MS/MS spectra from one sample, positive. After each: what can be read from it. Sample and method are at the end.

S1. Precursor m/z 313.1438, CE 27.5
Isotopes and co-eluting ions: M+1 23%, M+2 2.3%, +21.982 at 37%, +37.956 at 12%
57.071, 3
59.050, 5 C3H7O+
80.949, 2
91.055, 100 C7H7+
97.006, 2
109.102, 3
149.024, 33 C8H5O3+ (loss of C11H16O)
159.021, 9
167.034, 1
191.070, 5 C11H11O3+ (loss of C8H10O)
209.081, 6 C11H13O4+ (loss of C8H8)
215.084, 7
219.078, 2
275.141, 3
Assignment: [M+H]+ of C19H20O4; probably Benzyl butyl phthalate, CCCCOC(=O)c1ccccc1C(=O)OCc1ccccc1 or a near isomer. Class: Benzene and substituted derivatives. Estimated probability 0.83. tR 219 s.
Candidates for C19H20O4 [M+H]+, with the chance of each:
Benzyl butyl phthalate, CCCCOC(=O)c1ccccc1C(=O)OCc1ccccc1 (0.83)
other (0.17)

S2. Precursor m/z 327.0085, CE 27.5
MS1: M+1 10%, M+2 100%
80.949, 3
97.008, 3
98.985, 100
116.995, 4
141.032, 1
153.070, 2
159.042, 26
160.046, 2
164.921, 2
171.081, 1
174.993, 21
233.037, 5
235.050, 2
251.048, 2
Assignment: Best ion formula, uncertain: C9H19Cl3O4P+. tR 221 s.

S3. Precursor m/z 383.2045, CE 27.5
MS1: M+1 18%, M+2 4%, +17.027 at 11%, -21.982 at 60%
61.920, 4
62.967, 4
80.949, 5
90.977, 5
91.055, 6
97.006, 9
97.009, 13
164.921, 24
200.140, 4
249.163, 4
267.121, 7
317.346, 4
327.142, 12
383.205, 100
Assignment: Best ion formula, uncertain: C18H32NaO7+. tR 226 s.

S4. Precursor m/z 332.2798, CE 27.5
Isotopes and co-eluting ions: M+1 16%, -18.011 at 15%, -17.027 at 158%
80.949, 19
81.071, 4
97.006, 6
98.985, 7
121.102, 19 C9H13+
139.112, 42 C9H15O+ (loss of C9H23NO3)
149.097, 5 C10H13O+ (loss of C8H25NO3)
157.123, 11 C9H17O2+ (*CCCCC(=O)OCCCC)
167.107, 9 C10H15O2+ (loss of C8H23NO2)
185.117, 11
203.128, 100 C10H19O4+ (loss of C8H19N)
245.175, 9 C13H25O4+ (loss of C5H13N)
259.191, 39 C14H27O4+ (*OC(=O)CCCCCCCCC(=O)OCCCC)
263.186, 4
Assignment: Likely Dibutyl sebacate, CCCCOC(=O)CCCCCCCCC(=O)OCCCC (C18H34O4, [M+NH4]+). Class: Fatty Acyls. Estimated probability 0.74. tR 219 s.
Candidates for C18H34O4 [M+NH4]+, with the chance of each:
Dibutyl sebacate, CCCCOC(=O)CCCCCCCCC(=O)OCCCC (0.74)
1-O-butyl 10-O-(2-methylpropyl) decanedioate, CCCCOC(=O)CCCCCCCCC(=O)OCC(C)C (0.03)
other (0.23)

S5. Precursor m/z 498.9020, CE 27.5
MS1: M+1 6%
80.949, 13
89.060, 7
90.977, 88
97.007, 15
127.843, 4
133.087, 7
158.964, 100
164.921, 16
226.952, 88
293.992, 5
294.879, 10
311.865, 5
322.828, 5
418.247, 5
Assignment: Likely inorganic or metal-containing ion. Estimated probability 0.80. tR 225 s.

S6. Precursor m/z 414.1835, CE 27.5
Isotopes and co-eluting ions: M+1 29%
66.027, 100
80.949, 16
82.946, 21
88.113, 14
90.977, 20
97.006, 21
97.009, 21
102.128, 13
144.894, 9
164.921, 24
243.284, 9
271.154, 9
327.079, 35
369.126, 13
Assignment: Neutral losses: C2H7N to 369.126. Low-mass fragments fit 102.128 C6H16N+, 88.113 C5H14N+. tR 217 s.

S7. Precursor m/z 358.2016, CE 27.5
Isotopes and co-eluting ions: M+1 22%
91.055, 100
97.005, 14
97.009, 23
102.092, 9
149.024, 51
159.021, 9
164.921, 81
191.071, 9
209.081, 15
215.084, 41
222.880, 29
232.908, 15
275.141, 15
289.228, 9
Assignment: Best ion formula, uncertain: C21H28NO4+. The call may need more than this one scan. tR 226 s.

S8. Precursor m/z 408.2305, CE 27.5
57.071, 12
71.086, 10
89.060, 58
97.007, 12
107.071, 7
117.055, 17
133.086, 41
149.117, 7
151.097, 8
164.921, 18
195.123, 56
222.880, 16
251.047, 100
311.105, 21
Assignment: Low-mass fragments fit 151.097 C6H15O4+, 149.117 C7H17O3+, 133.086 C6H13O3+, 117.055 C5H9O3+, 107.071 C4H11O3+, 89.060 C4H9O2+. The spectrum may be mixed. tR 220 s.

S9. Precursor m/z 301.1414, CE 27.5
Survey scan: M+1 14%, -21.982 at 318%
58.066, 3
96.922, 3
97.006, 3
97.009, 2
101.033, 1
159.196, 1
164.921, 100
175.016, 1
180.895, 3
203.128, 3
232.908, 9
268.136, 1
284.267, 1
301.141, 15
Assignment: Ion formula C16H22NaO4+; adduct and structure open. This ion alone may not settle the call. Some main peaks are unassigned, so the spectrum may be mixed. tR 220 s.

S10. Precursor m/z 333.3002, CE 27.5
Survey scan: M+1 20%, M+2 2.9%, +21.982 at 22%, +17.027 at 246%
57.071, 67 C4H9+
59.050, 35 C3H7O+
65.992, 100
71.086, 76 C5H11+
80.949, 60
85.102, 77 C6H13+
89.060, 83
97.008, 33
98.985, 20
107.071, 15 C4H11O3+
128.954, 35
151.097, 38 C6H15O4+ (loss of C13H26)
164.921, 16
260.194, 15
Assignment: Best ion formula, uncertain: C19H41O4+. Estimated probability 0.66. tR 222 s.

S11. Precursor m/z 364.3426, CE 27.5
57.071, 27 C4H9+
66.044, 32
66.046, 58
73.029, 23 C3H5O2+
82.946, 21
89.060, 79
90.977, 57
97.007, 27
107.071, 20 C4H11O3+
117.055, 66 C5H9O3+
133.086, 22
151.097, 100 C6H15O4+
164.921, 57
306.852, 84
Assignment: [M+NH4]+ of C20H42O4; a weak lead is 2-[2-(2-tetradecoxyethoxy)ethoxy]ethanol, CCCCCCCCCCCCCCOCCOCCOCCO or something close to it. A better scan would help confirm this. Estimated probability 0.55. The spectrum may be mixed. tR 227 s.
Candidates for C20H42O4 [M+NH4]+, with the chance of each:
2-[2-(2-tetradecoxyethoxy)ethoxy]ethanol, CCCCCCCCCCCCCCOCCOCCOCCO (0.55)
other (0.45)

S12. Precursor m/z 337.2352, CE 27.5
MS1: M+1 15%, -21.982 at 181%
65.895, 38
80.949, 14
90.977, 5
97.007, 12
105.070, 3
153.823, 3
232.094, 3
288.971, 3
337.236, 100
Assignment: Ion formula C18H34NaO4+; adduct and structure open. This ion alone may not settle the call. tR 220 s.

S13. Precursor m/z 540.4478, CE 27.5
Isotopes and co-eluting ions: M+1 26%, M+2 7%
80.949, 21
87.045, 16 C4H7O2+
89.060, 94
97.007, 22
133.086, 100
149.118, 12 C7H17O3+
177.113, 25
218.920, 10
255.911, 10
288.922, 10
306.852, 9
327.202, 15 C14H31O8+
392.082, 8
471.829, 8
Assignment: Best ion formula, uncertain: C28H62NO8+. Estimated probability 0.51. tR 226 s.
Candidates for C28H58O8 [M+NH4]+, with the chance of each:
CCCCCCCCCCCCCCOCCOCCOCCOCCOCCOCCOCCO (0.29)
other (0.71)

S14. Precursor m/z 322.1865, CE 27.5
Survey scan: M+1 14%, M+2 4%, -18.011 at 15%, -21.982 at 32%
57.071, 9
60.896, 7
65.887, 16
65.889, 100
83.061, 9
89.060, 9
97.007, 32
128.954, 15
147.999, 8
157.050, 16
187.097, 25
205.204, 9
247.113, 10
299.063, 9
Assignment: Low-mass fragments fit 89.060 C4H9O2+. tR 234 s.

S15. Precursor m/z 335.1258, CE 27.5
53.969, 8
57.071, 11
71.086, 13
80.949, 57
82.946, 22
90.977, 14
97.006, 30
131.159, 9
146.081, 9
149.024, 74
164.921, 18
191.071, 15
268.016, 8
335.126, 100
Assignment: Ion formula C19H20NaO4+; adduct and structure open. This ion alone may not settle the call. The spectrum may be mixed. tR 227 s.

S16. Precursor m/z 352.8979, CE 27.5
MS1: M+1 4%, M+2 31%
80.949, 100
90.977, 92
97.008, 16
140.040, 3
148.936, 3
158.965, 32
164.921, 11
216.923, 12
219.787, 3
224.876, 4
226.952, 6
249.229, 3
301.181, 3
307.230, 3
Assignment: Likely inorganic or metal-containing ion. Estimated probability 0.80. tR 232 s.

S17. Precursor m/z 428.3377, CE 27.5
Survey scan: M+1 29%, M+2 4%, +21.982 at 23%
57.071, 39 C4H9+
66.068, 42
71.086, 100 C5H11+
80.949, 11
85.102, 70 C6H13+
87.045, 92 C4H7O2+
127.149, 11 C9H19+
135.081, 18 C9H11O+
149.097, 10 C10H13O+
153.092, 10 C9H13O2+
164.921, 34
177.092, 13 C11H13O2+
227.128, 10 C12H19O4+
232.909, 15
Assignment: C24H46NO5+; most likely C24H42O5 as [M+NH4]+. No structure assigned. Estimated probability 0.73. tR 221 s.

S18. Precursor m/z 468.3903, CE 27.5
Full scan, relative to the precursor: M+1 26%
80.949, 29
89.060, 100
90.977, 18
97.008, 21
107.071, 12 C4H11O3+
128.954, 21
133.086, 79
149.118, 18 C7H17O3+
158.964, 10
164.921, 15
177.113, 25
216.923, 32
239.150, 9 C10H23O6+
283.176, 37 C12H27O7+ (loss of C12H27N)
Assignment: C24H54NO7+; most likely C24H50O7 as [M+NH4]+. No structure assigned. Estimated probability 0.79. tR 223 s.
Candidates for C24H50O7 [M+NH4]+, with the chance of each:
Hexaethylene glycol monododecyl ether, CCCCCCCCCCCCOCCOCCOCCOCCOCCOCCO (0.20)
other (0.80)

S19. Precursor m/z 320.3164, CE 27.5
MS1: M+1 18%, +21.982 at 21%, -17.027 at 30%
55.964, 21
57.071, 58 C4H9+
60.044, 23
71.086, 32 C5H11+
73.029, 34 C3H5O2+
89.060, 68
97.007, 100
107.071, 70 C4H11O3+
111.117, 40 C8H15+
125.991, 19
130.155, 19
155.067, 21
164.921, 41
184.139, 21
Assignment: Ion formula C18H42NO3+; adduct and structure open. Estimated probability 0.90. tR 228 s.

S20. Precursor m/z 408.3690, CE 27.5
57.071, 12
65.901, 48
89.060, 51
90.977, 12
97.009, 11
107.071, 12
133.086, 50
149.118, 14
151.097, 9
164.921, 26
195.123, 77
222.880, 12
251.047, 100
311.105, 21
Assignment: Best ion formula, uncertain: C22H50NO5+. Some main peaks are unassigned, so the spectrum may be mixed. The spectrum may be mixed. tR 224 s.

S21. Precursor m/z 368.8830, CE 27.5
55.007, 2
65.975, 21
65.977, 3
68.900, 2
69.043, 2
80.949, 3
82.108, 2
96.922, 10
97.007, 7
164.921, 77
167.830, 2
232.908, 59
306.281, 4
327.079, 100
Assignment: Likely inorganic or metal-containing ion. Estimated probability 0.80. The spectrum may be mixed. tR 230 s.

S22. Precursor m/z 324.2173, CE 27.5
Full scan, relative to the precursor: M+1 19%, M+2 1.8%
57.071, 19 C4H9+
78.027, 9
80.949, 18
89.061, 11
97.007, 25
120.004, 12
134.016, 9
149.024, 100 C8H5O3+ (loss of C10H25NO)
153.980, 9
159.837, 9
209.081, 26 C11H13O4+ (loss of C7H17N)
217.767, 9
219.238, 10
316.102, 10
Assignment: C18H30NO4+; most likely C18H26O4 as [M+NH4]+. No structure assigned. Class: Benzene and substituted derivatives. A better scan would help confirm this. Estimated probability 0.81. tR 229 s.

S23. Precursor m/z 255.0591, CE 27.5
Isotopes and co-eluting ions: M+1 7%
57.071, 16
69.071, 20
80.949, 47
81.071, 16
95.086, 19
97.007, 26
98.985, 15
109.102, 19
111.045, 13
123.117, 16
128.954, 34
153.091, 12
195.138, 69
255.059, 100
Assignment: No confident match or formula. tR 232 s.

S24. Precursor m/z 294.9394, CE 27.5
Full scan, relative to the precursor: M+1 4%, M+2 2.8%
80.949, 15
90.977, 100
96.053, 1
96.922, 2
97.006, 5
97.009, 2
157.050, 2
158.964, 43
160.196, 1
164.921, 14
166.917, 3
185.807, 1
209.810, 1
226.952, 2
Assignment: Likely inorganic or metal-containing ion. Estimated probability 0.80. tR 232 s.

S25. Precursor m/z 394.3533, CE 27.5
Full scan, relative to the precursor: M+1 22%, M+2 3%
57.071, 13 C4H9+
59.050, 14 C3H7O+
71.086, 13 C5H11+
77.061, 19 C3H9O2+
80.949, 15
87.045, 50 C4H7O2+
89.060, 91
103.076, 13 C5H11O2+
107.071, 18 C4H11O3+
133.086, 77
149.118, 14 C7H17O3+
151.097, 16 C6H15O4+
163.097, 49 C7H15O4+
195.123, 100 C8H19O5+ (loss of C13H29N)
Assignment: Best ion formula, uncertain: C21H48NO5+. Estimated probability 0.66. tR 224 s.
Candidates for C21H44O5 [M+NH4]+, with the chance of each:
2-[2-[2-(2-tridecoxyethoxy)ethoxy]ethoxy]ethanol, CCCCCCCCCCCCCOCCOCCOCCOCCO (0.14)
other (0.86)

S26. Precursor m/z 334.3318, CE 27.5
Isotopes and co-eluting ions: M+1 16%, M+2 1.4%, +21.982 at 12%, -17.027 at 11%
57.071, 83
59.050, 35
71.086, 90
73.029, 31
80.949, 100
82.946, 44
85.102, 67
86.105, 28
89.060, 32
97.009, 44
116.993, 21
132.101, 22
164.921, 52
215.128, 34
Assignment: Best ion formula, uncertain: C19H44NO3+. A better scan would help confirm this. Some main peaks are unassigned, so the spectrum may be mixed. tR 219 s.

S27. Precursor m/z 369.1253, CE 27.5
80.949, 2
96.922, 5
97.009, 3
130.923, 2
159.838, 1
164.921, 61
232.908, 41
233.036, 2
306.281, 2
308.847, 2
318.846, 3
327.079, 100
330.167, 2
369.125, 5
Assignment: Best ion formula, uncertain: C21H22O4P+. The call may need more than this one scan. Some main peaks are unassigned, so the spectrum may be mixed. The spectrum may be mixed. tR 231 s.

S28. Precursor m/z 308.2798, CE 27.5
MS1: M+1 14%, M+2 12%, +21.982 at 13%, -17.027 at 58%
57.071, 16 C4H9+
66.011, 24
66.013, 61
71.086, 23 C5H11+
85.102, 35 C6H13+
89.060, 75
97.006, 14
101.060, 17 C5H9O2+
133.086, 20
149.118, 12 C7H17O3+ (loss of C9H21NO)
151.097, 100 C6H15O4+ (loss of C10H23N)
164.921, 100
166.917, 16
222.879, 18
Assignment: C16H38NO4+; most likely C16H34O4 as [M+NH4]+. No structure assigned. Class: Organooxygen compounds. Estimated probability 0.84. tR 231 s.
Candidates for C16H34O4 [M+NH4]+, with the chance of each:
2-[2-(2-decoxyethoxy)ethoxy]ethanol, CCCCCCCCCCOCCOCCOCCO (0.21)
2-[2-(2-decan-2-yloxyethoxy)ethoxy]ethanol, CCCCCCCCC(C)OCCOCCOCCO (0.16)
2-[2-[2-(3-methylnonoxy)ethoxy]ethoxy]ethanol, CCCCCCC(C)CCOCCOCCOCCO (0.03)
2-[2-(2-decan-3-yloxyethoxy)ethoxy]ethanol, CCCCCCCC(CC)OCCOCCOCCO (0.03)
other (0.57)

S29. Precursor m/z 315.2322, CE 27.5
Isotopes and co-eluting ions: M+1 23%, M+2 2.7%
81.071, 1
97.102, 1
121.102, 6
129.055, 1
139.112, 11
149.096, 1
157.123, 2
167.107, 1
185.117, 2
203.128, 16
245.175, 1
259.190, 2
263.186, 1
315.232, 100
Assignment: Ion formula C21H31O2+; adduct and structure open. A better scan would help confirm this. tR 218 s.

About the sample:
Sample origin: Homo sapiens
Instrument: Thermo Q Exactive Orbitrap
Study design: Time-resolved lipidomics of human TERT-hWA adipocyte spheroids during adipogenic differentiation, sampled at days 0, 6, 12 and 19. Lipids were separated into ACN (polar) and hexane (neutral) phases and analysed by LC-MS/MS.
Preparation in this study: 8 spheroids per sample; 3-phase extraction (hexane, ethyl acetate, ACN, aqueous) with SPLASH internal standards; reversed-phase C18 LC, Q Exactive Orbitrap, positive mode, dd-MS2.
Extract: hexane phase
Strain: TERT-hWA
Treatment: adipogenic differentiation cocktail
Time: day 6
Method: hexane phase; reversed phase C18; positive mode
Material: Adipocyte spheroids
Project: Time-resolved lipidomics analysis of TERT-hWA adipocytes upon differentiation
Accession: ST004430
